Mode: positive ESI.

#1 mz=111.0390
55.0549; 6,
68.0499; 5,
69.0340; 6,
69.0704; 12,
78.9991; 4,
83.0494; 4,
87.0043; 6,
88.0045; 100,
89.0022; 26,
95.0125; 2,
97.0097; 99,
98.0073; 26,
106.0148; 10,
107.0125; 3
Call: Not annotated. The spectrum may be mixed. RT = 9.2 min Energy setting: 30.

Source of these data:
Organism: Homo sapiens
Run details: material: colorectal cancer cells; treatment: nicotinamide 10 mM for 6 h, then pyruvate deprivation; method: positive mode, HSS T3 reversed phase; strain: RKO; time: 72 h pyruvate deprivation; genotype: wild-type
Data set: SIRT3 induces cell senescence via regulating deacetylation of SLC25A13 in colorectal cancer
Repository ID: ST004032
